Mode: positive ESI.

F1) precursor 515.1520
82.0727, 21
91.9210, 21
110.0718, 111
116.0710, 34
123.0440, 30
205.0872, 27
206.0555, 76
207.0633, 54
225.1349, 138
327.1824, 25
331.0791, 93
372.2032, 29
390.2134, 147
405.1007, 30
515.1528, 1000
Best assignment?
Small ions: 116.0710 C5H10NO2+, 110.0718 C5H8N3+. Commonly read as 110.0718 (histidine immonium), though other structures fit. No confident formula. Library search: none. RT 4.8 min.

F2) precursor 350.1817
113.0238, 14 (C5H5O3+)
116.0711, 10 (C5H10NO2+)
130.1230, 17 (C7H16NO+)
148.1337, 75 (C7H18NO2+)
155.0339, 12 (C7H7O4+)
157.0499, 20 (C7H9O4+)
190.1441, 14 (C9H20NO3+)
212.0560, 10
218.1389, 75 (C10H20NO4+)
232.1551, 15 (C11H22NO4+)
262.1296, 44 (C11H20NO6+ loss of C4H8O2)
290.1602, 103 (C13H24NO6+ loss of C2H4O2)
304.1398, 15 (C13H22NO7+ loss of C2H6O)
304.1748, 159
309.2521, 8
309.2858, 13
322.1500, 16 (C13H24NO8+ loss of C2H4)
350.1814, 1000 (precursor)
Which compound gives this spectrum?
Ion formula C15H28NO8+; adduct and structure open. Class: Carboxylic acids and derivatives. RT 2.6 min.

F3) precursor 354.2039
86.0971, 161 (C5H12N+)
116.0711, 699 (C5H10NO2+)
143.0820, 39
157.0975, 63 (C7H13N2O2+)
183.1493, 82 (C10H19N2O+)
211.1444, 1000 (C11H19N2O2+)
239.1398, 39
354.2036, 150 (precursor)
Annotation?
Tentative composition C17H28N3O5+. This scan alone may not settle the call. RT 5.8 min.

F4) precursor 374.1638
144.0811, 74
145.0845, 59
171.1171, 80 (C13H15+)
211.1485, 86 (C16H19+)
229.1590, 613 (C16H21O+)
275.1646, 1000 (C17H23O3+ loss of H5NO3S)
275.1928, 60
357.1372, 100 (C17H25O6S+ loss of NH3)
Identity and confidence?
Likely formula C17H24O6S ([M+NH4]+, ion C17H28NO6S+). RT 5.4 min.

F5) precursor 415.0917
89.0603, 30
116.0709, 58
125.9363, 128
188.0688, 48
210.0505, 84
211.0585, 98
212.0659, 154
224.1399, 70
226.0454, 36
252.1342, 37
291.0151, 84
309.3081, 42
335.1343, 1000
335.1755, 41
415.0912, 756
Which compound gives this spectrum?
Neutral losses: SO3 to 335.1343. Small ions: 116.0709 C5H10NO2+. Candidate ion formulas, none certain: C18H24ClN2O3S2+ 0.13. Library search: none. RT 4.5 min.

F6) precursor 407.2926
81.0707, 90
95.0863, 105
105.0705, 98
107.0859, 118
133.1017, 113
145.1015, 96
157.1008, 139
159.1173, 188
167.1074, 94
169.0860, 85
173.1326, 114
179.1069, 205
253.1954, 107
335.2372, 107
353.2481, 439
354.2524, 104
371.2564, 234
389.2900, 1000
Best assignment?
Small ions: 173.1326 C13H17+, 159.1173 C12H15+, 145.1015 C11H13+, 133.1017 C10H13+, 107.0859 C8H11+, 105.0705 C8H9+, 95.0863 C7H11+, 81.0707 C6H9+. No confident formula. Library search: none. RT 5.8 min.

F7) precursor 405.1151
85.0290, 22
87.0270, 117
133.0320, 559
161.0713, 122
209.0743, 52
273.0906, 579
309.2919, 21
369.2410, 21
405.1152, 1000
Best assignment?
Candidate ion formulas, none certain: C16H25N2O6S2+ 0.59; C18H22N4O3PS+ 0.40. The first would be C16H24N2O6S2 as [M+H]+. Under C16H25N2O6S2+: fragments: 273.0906 C11H17N2O4S+, 209.0743 C10H13N2OS+, 161.0713 C9H9N2O+, 133.0320 C5H9O2S+, 87.0270 C4H7S+. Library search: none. RT 4.6 min.

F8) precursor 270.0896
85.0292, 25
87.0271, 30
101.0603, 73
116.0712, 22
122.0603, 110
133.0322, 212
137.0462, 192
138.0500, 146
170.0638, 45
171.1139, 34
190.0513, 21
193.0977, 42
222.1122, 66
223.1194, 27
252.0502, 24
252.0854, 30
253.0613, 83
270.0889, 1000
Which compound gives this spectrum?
Small ions: 122.0603 C7H8NO+, 116.0712 C5H10NO2+, 101.0603 C5H9O2+, 85.0292 C4H5O2+. No confident formula. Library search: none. RT 0.7 min.

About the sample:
Organism or sample type: Mus musculus
Mass spectrometer: Q Exactive
Health: healthy
Method: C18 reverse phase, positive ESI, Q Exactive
Extract: methanol-water (4:1)
Material: feces
Time: day 96
Treatment: iron-enriched diet (0.6% Fe)
Project: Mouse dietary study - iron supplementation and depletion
